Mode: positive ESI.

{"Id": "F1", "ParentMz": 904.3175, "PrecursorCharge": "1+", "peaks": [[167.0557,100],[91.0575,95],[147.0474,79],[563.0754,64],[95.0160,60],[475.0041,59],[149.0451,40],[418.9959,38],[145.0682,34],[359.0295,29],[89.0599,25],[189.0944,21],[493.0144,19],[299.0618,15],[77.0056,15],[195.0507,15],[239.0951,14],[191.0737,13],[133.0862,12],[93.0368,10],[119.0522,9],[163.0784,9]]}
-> By mass alone: 149.0451 C5H9O5+, 133.0862 C6H13O3+, 89.0599 C4H9O2+. Commonly read as 89.0599 (polyethylene glycol unit), though other structures fit. Observed at 12.3 min.

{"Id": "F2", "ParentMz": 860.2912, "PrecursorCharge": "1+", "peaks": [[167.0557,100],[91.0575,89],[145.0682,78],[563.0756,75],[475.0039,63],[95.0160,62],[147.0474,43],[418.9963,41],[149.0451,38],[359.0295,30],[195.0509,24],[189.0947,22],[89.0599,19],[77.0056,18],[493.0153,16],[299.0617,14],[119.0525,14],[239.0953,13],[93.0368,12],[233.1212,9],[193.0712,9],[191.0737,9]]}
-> By mass alone: 149.0451 C5H9O5+, 89.0599 C4H9O2+. Commonly read as 89.0599 (polyethylene glycol unit), though other structures fit. Observed at 12.3 min.

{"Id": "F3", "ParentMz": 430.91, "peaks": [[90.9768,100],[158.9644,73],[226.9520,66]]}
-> Likely inorganic or metal-containing ion. (p = 0.80). Observed at 12.3 min.

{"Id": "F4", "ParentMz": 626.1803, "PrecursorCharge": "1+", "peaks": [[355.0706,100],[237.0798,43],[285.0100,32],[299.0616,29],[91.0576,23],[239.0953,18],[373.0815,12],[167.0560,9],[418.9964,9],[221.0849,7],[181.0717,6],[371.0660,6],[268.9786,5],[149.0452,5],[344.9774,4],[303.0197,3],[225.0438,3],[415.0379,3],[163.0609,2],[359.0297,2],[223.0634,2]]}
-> Likely siloxane background ion. (p = 0.95). Observed at 12.3 min.

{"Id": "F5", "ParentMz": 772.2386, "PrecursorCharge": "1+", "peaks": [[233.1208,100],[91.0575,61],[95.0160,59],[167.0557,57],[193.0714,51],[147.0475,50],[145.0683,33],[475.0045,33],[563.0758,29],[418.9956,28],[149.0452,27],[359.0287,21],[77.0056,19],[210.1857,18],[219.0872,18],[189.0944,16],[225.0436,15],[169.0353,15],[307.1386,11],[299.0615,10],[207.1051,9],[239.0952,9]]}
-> Likely siloxane background ion. This scan alone may not settle the call. (p = 0.92). Observed at 12.3 min.

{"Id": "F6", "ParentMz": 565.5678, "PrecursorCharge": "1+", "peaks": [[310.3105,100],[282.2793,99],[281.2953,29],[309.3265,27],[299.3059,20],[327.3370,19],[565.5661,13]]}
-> No annotation. Observed at 12.4 min.

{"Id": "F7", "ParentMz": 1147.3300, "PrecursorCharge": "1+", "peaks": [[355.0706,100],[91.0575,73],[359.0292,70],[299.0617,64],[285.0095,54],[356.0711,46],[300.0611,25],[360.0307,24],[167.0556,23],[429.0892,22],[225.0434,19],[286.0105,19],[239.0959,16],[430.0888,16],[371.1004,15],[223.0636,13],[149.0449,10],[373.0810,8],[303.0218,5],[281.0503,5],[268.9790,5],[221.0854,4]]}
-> Likely siloxane background ion. (p = 0.95). Observed at 12.4 min.

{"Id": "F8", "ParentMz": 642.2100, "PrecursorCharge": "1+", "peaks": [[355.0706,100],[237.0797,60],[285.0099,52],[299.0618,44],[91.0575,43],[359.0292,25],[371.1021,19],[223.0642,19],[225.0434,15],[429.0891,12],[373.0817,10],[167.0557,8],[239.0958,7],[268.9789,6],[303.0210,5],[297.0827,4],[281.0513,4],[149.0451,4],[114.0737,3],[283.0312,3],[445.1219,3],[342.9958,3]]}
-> Likely siloxane background ion. (p = 0.95). Observed at 12.4 min.

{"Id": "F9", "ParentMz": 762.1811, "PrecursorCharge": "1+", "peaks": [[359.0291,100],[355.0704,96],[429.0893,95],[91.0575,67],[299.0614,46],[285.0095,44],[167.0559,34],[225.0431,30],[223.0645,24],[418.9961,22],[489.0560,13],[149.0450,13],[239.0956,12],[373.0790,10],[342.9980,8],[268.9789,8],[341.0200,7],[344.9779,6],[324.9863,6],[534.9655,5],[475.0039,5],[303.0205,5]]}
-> Likely siloxane background ion. (p = 0.95). Observed at 12.4 min.

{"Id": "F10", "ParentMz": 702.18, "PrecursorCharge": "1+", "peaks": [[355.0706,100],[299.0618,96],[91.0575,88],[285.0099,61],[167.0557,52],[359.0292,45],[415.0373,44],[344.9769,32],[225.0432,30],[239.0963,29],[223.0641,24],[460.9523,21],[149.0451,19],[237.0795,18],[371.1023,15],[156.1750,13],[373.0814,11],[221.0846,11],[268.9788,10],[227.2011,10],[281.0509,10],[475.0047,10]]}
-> By mass alone: 156.1750 C10H22N+, 149.0451 C5H9O5+. Observed at 12.4 min.

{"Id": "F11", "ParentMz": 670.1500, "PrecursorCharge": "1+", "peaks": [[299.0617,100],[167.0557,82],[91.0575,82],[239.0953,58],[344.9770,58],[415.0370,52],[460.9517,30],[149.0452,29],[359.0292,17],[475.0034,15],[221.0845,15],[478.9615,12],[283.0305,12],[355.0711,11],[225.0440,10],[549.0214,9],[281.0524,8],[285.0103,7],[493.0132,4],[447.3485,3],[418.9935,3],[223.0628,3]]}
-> Likely siloxane background ion. (p = 0.95). Observed at 12.5 min.

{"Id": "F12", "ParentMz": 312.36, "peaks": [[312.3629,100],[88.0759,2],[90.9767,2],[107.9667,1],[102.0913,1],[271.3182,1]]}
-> By mass alone: 102.0913 C5H12NO+, 88.0759 C4H10NO+. Observed at 12.5 min.

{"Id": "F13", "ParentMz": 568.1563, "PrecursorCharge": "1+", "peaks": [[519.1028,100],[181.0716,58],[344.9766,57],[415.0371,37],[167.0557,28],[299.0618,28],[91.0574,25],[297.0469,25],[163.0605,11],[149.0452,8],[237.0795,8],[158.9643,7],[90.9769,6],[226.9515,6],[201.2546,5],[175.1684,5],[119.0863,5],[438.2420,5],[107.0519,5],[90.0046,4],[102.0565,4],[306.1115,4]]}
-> By mass alone: 163.0605 C6H11O5+, 119.0863 C9H11+. Observed at 12.5 min.

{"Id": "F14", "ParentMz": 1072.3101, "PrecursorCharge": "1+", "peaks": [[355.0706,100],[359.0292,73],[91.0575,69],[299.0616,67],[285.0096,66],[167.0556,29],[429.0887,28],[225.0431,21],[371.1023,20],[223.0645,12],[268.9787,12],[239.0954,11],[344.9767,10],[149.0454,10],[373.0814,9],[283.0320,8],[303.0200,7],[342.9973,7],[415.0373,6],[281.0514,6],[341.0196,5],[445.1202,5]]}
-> Likely siloxane background ion. (p = 0.95). Observed at 12.6 min.

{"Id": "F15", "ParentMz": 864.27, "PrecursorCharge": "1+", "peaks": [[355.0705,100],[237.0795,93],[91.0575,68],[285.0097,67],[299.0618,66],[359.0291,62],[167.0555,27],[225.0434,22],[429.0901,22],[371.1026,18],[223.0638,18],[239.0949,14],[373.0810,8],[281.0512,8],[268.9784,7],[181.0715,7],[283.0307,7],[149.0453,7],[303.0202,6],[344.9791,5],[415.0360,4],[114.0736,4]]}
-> Likely siloxane background ion. (p = 0.95). Observed at 12.6 min.

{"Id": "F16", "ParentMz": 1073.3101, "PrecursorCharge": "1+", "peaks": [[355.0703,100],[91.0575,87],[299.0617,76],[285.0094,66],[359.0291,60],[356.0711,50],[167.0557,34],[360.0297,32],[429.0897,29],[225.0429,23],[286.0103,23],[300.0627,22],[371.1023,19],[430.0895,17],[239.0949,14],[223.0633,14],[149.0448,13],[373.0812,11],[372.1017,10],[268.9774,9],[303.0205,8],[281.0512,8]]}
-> Likely siloxane background ion. (p = 0.95). Observed at 12.6 min.

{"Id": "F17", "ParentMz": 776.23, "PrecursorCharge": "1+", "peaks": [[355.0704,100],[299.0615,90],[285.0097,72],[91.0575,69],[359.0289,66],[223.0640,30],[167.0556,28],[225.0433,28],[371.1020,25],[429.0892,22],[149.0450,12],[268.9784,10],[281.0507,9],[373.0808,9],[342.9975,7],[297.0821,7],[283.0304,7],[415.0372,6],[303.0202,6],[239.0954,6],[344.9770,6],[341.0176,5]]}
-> Likely siloxane background ion. (p = 0.95). Observed at 12.7 min.

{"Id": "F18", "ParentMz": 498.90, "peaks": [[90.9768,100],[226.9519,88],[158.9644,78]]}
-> Reads as salt cluster ion (C7H3O10F6Na6+). (p = 0.96). Observed at 12.7 min.

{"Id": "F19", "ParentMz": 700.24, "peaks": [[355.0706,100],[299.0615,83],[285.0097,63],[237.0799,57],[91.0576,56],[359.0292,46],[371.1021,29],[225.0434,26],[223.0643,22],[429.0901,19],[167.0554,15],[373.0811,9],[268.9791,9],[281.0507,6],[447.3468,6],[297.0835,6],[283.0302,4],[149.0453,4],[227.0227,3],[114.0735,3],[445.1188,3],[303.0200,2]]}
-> Likely siloxane background ion. (p = 0.95). Observed at 12.7 min.

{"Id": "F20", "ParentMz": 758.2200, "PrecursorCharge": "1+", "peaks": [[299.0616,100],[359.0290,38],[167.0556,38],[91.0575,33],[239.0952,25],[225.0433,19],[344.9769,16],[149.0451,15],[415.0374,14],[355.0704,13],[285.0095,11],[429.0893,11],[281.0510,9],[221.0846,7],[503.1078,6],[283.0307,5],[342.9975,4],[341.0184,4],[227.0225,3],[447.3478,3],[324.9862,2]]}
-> Likely siloxane background ion. (p = 0.95). Observed at 12.8 min.

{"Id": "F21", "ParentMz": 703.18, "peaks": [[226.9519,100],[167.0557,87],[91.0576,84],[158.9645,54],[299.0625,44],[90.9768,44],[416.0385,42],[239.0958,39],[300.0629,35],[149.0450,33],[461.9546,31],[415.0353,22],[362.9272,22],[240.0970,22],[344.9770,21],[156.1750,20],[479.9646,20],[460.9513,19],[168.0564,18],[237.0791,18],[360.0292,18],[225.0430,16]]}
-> By mass alone: 156.1750 C10H22N+, 149.0450 C5H9O5+. Observed at 12.8 min.

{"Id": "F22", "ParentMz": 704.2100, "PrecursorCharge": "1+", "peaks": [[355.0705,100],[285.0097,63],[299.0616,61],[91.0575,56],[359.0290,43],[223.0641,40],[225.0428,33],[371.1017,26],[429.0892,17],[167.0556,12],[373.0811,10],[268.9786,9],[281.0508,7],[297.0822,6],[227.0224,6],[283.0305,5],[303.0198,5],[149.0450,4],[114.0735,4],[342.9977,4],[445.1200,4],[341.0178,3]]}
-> Likely siloxane background ion. (p = 0.95). Observed at 12.8 min.

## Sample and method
Source given for the study: environmental samples
MS platform: Q Exactive
Extract: solid-phase extraction (PPL)
Material: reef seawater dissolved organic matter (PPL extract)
Setting: coral reef, Moorea
Data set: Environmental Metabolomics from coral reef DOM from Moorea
